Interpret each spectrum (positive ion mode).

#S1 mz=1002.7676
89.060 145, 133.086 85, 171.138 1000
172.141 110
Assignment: By mass alone: 171.138 C10H19O2+, 133.086 C6H13O3+, 89.060 C4H9O2+. RT 404 s.

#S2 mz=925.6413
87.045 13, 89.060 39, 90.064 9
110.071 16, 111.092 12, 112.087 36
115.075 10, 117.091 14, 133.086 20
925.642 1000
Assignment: The ion is C46H94NaO16+. This ion alone may not settle the call. RT 355 s.

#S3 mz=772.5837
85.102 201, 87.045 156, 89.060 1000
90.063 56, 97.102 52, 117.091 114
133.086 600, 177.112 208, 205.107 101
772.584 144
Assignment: Ion formula probably C43H83NO8P+. This spectrum alone may not be enough to confirm it. RT 361 s.
Peak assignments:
  772.584 C43H83NO8P+ (precursor)
  205.107 C9H17O5+
  117.091 C6H13O2+
  97.102 C7H13+
  87.045 C4H7O2+
  85.102 C6H13+
Candidates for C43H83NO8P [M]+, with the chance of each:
  CCCCCC=CCC=CCCCCCCCC(=O)OC(COC(=O)CCCCCCCCCCCCCCC)COP(=O)(OC)OCC[N+](C)(C)C (in silico), p=0.09
  something else, p=0.91

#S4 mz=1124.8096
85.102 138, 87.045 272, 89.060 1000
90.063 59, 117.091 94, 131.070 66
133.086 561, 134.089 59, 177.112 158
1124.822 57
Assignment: By mass alone: 133.086 C6H13O3+, 131.070 C6H11O3+, 117.091 C6H13O2+, 89.060 C4H9O2+, 87.045 C4H7O2+, 85.102 C6H13+. RT 353 s.

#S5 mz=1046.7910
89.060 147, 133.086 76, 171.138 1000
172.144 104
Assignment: By mass alone: 171.138 C10H19O2+, 133.086 C6H13O3+, 89.060 C4H9O2+. RT 403 s.

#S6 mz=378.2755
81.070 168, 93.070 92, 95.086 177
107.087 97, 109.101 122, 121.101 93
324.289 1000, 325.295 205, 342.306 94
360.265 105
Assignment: Mass differences fit H2O to 360.265. By mass alone: 121.101 C9H13+, 109.101 C8H13+, 95.086 C7H11+, 93.070 C7H9+, 81.070 C6H9+. RT 313 s.

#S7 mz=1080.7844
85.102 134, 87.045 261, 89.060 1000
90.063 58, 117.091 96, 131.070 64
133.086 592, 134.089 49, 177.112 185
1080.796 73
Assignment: By mass alone: 133.086 C6H13O3+, 131.070 C6H11O3+, 117.091 C6H13O2+, 89.060 C4H9O2+, 87.045 C4H7O2+, 85.102 C6H13+. RT 354 s.

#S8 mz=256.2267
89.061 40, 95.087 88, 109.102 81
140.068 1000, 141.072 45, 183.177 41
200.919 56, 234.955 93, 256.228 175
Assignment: Ion formula probably C15H30NO2+. This spectrum alone may not be enough to confirm it. Some main peaks are unassigned, so the spectrum may be mixed. RT 503 s.

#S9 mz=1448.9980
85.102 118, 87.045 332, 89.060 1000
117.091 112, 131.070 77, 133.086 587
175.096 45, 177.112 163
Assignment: By mass alone: 133.086 C6H13O3+, 131.070 C6H11O3+, 117.091 C6H13O2+, 89.060 C4H9O2+, 87.045 C4H7O2+, 85.102 C6H13+. RT 350 s.

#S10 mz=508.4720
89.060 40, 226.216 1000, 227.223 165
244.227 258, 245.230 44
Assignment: Ion C32H62NO3+, likely [M+H]+ of C32H61NO3; structure open. RT 439 s.
Peak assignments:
  244.227 C14H30NO2+
  226.216 C14H28NO+
Candidates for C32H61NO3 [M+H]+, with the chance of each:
  CCCCCCCCC=CCCCCCCCC(=O)OCCNC(=O)CCCCCCCCCCC (in silico), p=0.11
  something else, p=0.89

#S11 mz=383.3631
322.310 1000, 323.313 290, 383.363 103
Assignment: Ion C23H47N2O2+, likely [M+H]+ of C23H46N2O2; structure open. This scan alone may not settle the call. RT 321 s.
Peak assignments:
  383.363 C23H47N2O2+ (precursor)
  322.310 C21H40NO+ (C2H7NO lost)
Candidates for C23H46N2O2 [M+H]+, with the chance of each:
  CCCCCCCCC=CCCCCCCCC(=O)NCCC[N+](C)(C)[O-], p=0.31
  something else, p=0.69

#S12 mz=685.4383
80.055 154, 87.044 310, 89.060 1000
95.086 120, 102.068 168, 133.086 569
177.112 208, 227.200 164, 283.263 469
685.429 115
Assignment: By mass alone: 133.086 C6H13O3+, 95.086 C7H11+, 89.060 C4H9O2+, 87.044 C4H7O2+. Ranked ion formulas (unconfirmed): C34H61N4O10+, score 0.10. RT 322 s.

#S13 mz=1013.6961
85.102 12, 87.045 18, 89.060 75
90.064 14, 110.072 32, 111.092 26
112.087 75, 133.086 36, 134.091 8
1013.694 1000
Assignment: The ion is C50H102NaO18+. This ion alone may not settle the call. RT 355 s.

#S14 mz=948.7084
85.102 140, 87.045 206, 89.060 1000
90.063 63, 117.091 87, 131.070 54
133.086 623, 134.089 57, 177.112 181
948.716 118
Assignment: By mass alone: 133.086 C6H13O3+, 131.070 C6H11O3+, 117.091 C6H13O2+, 89.060 C4H9O2+, 87.045 C4H7O2+, 85.102 C6H13+. RT 355 s.

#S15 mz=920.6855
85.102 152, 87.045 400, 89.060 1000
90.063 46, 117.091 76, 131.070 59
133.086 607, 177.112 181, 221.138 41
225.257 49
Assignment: [M+NH4]+ of C46H94O16; a weak lead is CCCCCCCCCCCCCCCCOCCOCCOCCOCCOCCOCCOCCOCCOCCOCCOCCOCCOCCOCCOCCO or something close to it. Likely class: Organooxygen compounds. RT 361 s.
Peak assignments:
  225.257 C16H33+
  221.138 C10H21O5+
  177.112 C8H17O4+
  133.086 C6H13O3+
  131.070 C6H11O3+
  117.091 C6H13O2+
  89.060 C4H9O2+
  87.045 C4H7O2+
  85.102 C6H13+
Candidates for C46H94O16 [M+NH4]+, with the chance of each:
  CCCCCCCCCCCCCCCCOCCOCCOCCOCCOCCOCCOCCOCCOCCOCCOCCOCCOCCOCCOCCO, p=0.37
  something else, p=0.63

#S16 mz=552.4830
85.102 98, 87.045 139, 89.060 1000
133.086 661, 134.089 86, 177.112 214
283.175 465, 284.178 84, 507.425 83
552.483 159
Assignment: [M+NH4]+ of C30H62O7; a weak lead is CCCCCCCCCCCCCCCCCCOCCOCCOCCOCCOCCOCCO or something close to it. Likely class: Organooxygen compounds. RT 359 s.
Peak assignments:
  552.483 C30H66NO7+ (precursor)
  507.425 C28H59O7+ (C2H7N lost)
  283.175 C12H27O7+
  87.045 C4H7O2+
  85.102 C6H13+
Candidates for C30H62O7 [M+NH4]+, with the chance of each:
  CCCCCCCCCCCCCCCCCCOCCOCCOCCOCCOCCOCCO, p=0.69
  something else, p=0.31

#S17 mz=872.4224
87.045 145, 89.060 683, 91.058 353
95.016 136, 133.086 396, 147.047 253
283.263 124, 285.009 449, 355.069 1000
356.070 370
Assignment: Reads as siloxane background ion. RT 347 s.

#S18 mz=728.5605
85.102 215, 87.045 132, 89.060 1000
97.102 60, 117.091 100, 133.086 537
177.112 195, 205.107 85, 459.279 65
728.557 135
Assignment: By mass alone: 133.086 C6H13O3+, 117.091 C6H13O2+, 97.102 C7H13+, 89.060 C4H9O2+, 87.045 C4H7O2+, 85.102 C6H13+. RT 363 s.

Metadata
Listed for the study as a whole: Homo sapiens, environmental samples
Acquired on: Orbitrap (Q-Exactive)
Study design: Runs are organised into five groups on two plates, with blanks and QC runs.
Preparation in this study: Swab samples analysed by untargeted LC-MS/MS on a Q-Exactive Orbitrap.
Material: swab
Repository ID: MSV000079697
